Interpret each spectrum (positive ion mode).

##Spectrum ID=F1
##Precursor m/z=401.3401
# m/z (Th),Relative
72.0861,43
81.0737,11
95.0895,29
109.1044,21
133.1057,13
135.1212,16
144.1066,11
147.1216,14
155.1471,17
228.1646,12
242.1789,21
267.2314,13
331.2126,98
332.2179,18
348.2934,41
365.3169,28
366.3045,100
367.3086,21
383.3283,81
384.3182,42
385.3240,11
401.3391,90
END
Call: The ion is C22H45N2O4+. This scan alone may not settle the call. Eluted at 285 s.

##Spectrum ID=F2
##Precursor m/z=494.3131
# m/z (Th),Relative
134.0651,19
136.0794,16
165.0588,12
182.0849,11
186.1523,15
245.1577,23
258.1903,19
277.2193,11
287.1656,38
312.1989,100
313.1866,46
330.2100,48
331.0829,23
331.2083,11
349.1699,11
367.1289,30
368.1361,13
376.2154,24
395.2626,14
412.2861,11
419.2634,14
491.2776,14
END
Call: Best ion formula, uncertain: C27H44NO7+. The call may need more than this one scan. Eluted at 285 s.

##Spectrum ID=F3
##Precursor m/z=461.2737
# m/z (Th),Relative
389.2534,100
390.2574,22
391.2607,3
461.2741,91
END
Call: C21H42NaO9+; most likely C21H42O9 as [M+Na]+. No structure assigned. Eluted at 287 s.
Chance of each structure for C21H42O9 [M+Na]+: CC(O)COC(C)COC(C)COC(C)COC(C)COC(C)COCCC(=O)O (0.24); CC(O)COC(C)COC(C)COC(C)COC(C)COC(C)COC(C)C(=O)O (in silico) (0.11); something else (0.65)

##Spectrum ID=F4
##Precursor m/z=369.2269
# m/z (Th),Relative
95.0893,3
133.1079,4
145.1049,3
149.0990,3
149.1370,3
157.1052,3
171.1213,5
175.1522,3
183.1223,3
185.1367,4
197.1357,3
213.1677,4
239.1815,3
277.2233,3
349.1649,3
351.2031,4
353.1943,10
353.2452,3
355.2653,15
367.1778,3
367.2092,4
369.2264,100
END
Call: The ion is C18H34NaO6+. This ion alone may not settle the call. Eluted at 287 s.

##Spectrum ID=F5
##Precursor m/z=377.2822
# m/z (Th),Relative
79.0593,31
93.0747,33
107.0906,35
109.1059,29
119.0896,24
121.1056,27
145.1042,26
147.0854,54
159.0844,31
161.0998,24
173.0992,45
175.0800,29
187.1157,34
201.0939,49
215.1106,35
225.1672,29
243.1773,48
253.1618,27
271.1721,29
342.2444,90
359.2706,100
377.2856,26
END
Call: Best ion formula, uncertain: C22H37N2O3+. This scan alone may not settle the call. Some main peaks are unassigned, so the spectrum may be mixed. Eluted at 287 s.

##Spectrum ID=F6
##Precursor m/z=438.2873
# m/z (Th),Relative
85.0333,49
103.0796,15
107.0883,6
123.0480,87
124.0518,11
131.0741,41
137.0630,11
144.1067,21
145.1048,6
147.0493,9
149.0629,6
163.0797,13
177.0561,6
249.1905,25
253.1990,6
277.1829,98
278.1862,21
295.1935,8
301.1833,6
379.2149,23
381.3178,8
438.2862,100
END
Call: Best ion formula, uncertain: C24H40NO6+. This scan alone may not settle the call. Eluted at 289 s.

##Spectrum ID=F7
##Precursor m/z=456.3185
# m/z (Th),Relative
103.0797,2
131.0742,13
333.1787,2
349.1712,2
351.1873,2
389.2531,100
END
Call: Best ion formula, uncertain: C21H46NO9+. This scan alone may not settle the call. Eluted at 289 s.

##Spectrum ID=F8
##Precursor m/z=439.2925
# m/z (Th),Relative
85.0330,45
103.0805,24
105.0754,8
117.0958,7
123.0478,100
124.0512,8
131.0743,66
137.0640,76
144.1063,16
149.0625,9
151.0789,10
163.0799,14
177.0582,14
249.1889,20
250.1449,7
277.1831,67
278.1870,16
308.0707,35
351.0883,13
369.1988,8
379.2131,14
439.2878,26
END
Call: Best ion formula, uncertain: C21H43O9+. This ion alone may not settle the call. Some main peaks are unassigned, so the spectrum may be mixed. Eluted at 290 s.

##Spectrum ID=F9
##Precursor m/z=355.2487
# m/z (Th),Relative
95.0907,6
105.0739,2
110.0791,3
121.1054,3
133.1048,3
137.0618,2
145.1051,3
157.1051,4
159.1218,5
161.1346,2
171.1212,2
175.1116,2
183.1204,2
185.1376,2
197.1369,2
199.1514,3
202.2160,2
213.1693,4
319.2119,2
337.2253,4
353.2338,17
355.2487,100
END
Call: The ion is C20H35O5+. This scan alone may not settle the call. Eluted at 292 s.

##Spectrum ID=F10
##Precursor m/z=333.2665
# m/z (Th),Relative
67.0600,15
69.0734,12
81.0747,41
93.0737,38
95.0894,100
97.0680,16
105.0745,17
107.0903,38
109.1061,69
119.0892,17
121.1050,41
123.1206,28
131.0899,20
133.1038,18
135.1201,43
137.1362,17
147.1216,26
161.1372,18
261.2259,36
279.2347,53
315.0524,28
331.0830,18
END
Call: Precursor loses 3 H2O to 279.2347. Eluted at 292 s.

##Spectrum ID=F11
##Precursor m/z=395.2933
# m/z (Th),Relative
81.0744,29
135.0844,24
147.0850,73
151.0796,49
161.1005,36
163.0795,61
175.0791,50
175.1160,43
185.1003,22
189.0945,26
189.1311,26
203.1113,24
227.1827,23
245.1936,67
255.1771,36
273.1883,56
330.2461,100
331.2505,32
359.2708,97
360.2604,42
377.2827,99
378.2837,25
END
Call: Best ion formula, uncertain: C22H39N2O4+. This scan alone may not settle the call. Some main peaks are unassigned, so the spectrum may be mixed. Eluted at 296 s.

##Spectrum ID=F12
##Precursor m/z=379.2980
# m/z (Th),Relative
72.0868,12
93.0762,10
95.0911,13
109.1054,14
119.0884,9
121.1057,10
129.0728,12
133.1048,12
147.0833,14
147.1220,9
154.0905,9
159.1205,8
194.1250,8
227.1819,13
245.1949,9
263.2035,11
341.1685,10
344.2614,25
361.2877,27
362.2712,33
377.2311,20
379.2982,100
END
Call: Best ion formula, uncertain: C22H39N2O3+. Eluted at 297 s.

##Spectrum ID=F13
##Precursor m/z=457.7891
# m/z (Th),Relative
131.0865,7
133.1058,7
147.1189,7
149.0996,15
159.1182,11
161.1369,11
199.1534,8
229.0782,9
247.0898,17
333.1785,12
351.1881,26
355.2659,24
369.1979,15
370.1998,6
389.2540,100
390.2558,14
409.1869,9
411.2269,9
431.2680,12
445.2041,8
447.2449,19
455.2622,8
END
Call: Unassigned. Eluted at 302 s.

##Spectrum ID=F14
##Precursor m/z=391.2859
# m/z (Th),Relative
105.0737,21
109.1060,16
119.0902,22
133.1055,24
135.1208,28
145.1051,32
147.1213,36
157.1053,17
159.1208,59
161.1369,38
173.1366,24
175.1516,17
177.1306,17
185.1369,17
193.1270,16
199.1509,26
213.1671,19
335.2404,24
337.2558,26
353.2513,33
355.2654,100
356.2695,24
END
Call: The ion is C24H39O4+. This scan alone may not settle the call. Some main peaks are unassigned, so the spectrum may be mixed. Eluted at 303 s.

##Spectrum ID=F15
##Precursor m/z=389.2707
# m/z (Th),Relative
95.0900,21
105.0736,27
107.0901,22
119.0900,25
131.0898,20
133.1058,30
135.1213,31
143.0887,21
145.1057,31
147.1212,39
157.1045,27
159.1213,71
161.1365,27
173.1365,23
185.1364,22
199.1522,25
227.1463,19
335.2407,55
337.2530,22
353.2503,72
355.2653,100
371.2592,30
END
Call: The ion is C24H37O4+. Some main peaks are unassigned, so the spectrum may be mixed. Eluted at 305 s.

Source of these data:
Source: Mus musculus
Mass spectrometer: impact
Preparation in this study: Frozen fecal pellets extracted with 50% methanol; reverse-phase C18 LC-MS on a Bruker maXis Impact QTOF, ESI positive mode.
Material: feces
Time: day 17 post-infection
Treatment: uninfected control
Infection phase: post
Extract: 50% methanol
Method: LC-MS C18 positive ESI, maXis Impact
Health: healthy
Latitude and longitude as deposited: 32.84 N, 117.26 W
